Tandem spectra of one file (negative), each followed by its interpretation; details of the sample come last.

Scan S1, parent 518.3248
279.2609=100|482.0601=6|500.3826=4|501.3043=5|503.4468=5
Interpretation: Tentative composition C26H49NO7P-. Another ion of the same compound would help confirm this. Some main peaks are unassigned, so the spectrum may be mixed. The spectrum may be mixed. Observed at 83.8 min. Energy setting: 35.

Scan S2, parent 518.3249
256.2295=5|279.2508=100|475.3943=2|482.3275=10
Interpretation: Tentative composition C26H49NO7P-. Another ion of the same compound would help confirm this. Some main peaks are unassigned, so the spectrum may be mixed. The spectrum may be mixed. Observed at 83.9 min. Energy setting: 35.

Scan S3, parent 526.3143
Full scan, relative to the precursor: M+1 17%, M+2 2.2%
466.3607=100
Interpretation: Tentative composition C24H49NO9P-. A better scan would help confirm this. Some main peaks are unassigned, so the spectrum may be mixed. Observed at 84.1 min. Energy setting: 35.

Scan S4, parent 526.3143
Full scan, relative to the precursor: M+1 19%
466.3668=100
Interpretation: Tentative composition C24H49NO9P-. A better scan would help confirm this. Some main peaks are unassigned, so the spectrum may be mixed. Observed at 83.9 min. Energy setting: 35.

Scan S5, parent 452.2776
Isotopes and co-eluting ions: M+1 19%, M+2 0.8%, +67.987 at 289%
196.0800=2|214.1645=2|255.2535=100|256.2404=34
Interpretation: Tentative composition C21H43NO7P-. A better scan would help confirm this. Observed at 84.1 min. Energy setting: 35.

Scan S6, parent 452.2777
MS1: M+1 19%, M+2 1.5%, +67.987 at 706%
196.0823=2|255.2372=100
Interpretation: Tentative composition C21H43NO7P-. A better scan would help confirm this. Observed at 84.0 min. Energy setting: 35.

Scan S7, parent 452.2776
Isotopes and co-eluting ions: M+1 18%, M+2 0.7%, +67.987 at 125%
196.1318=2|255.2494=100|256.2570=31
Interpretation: Composition C21H43NO7P-; not identified further. A better scan would help confirm this. Observed at 84.2 min. Energy setting: 35.

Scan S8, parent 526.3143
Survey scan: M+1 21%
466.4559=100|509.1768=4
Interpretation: Tentative composition C24H49NO9P-. A better scan would help confirm this. Some main peaks are unassigned, so the spectrum may be mixed. Observed at 84.0 min. Energy setting: 35.

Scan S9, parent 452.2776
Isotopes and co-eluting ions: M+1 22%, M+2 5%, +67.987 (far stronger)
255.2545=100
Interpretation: Tentative composition C21H43NO7P-. A better scan would help confirm this. Observed at 83.9 min. Energy setting: 35.

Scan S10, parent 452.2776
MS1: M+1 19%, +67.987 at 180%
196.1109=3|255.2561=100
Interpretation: A weak lead: LPE 16:0, C21H44NO7P, [M-H]-. A better scan would help confirm this. Observed at 84.1 min. Energy setting: 35.

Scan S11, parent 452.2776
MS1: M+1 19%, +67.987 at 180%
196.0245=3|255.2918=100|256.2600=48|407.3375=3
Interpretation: Composition C21H43NO7P-; not identified further. A better scan would help confirm this. Observed at 84.1 min. Energy setting: 35.

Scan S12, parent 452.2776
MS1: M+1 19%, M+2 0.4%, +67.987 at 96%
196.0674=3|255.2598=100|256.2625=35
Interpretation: Composition C21H43NO7P-; not identified further. A better scan would help confirm this. Some main peaks are unassigned, so the spectrum may be mixed. Observed at 84.2 min. Energy setting: 35.

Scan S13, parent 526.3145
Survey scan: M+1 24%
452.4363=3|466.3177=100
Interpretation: Tentative composition C24H49NO9P-. A better scan would help confirm this. Observed at 84.1 min. Energy setting: 35.

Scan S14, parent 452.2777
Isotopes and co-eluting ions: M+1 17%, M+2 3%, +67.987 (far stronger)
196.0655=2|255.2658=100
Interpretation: Tentative composition C21H43NO7P-. A better scan would help confirm this. Observed at 84.0 min. Energy setting: 35.

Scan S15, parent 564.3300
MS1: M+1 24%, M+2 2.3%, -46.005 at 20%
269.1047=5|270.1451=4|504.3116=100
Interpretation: Tentative composition C27H51NO9P-. Observed at 83.9 min. Energy setting: 35.

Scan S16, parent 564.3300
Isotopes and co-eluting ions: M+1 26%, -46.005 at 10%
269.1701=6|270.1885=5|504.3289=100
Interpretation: Tentative composition C27H51NO9P-. A better scan would help confirm this. Observed at 84.0 min. Energy setting: 35.

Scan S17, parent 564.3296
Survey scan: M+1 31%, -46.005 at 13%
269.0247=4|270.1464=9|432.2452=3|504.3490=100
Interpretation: Tentative composition C27H51NO9P-. A better scan would help confirm this. Observed at 83.9 min. Energy setting: 35.

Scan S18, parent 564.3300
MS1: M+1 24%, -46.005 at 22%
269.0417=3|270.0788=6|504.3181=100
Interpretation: Composition C27H51NO9P-; not identified further. Observed at 83.8 min. Energy setting: 35.

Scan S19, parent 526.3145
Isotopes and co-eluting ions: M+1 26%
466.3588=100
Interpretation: Tentative composition C24H49NO9P-. A better scan would help confirm this. Some main peaks are unassigned, so the spectrum may be mixed. Observed at 83.9 min. Energy setting: 35.

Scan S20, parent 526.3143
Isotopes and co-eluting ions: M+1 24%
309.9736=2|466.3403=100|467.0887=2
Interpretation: Tentative composition C24H49NO9P-. Observed at 84.0 min. Energy setting: 35.

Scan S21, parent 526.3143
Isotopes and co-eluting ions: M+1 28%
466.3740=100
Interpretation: Tentative composition C24H49NO9P-. A better scan would help confirm this. Some main peaks are unassigned, so the spectrum may be mixed. Observed at 83.8 min. Energy setting: 35.

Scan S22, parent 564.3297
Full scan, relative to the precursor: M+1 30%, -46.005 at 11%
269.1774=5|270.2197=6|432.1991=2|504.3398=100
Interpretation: Tentative composition C27H51NO9P-. A better scan would help confirm this. Some main peaks are unassigned, so the spectrum may be mixed. Observed at 84.0 min. Energy setting: 35.

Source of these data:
Listed for the study as a whole: Petroselinum crispum, blank sample
Mass spectrometer: LTQ-FT (Thermo Fisher Scientific)
Sample: tissue: root; cultivar: Paramount; treatment: cultivation shelf grown
Project: LC-MS analysis of parsley
Repository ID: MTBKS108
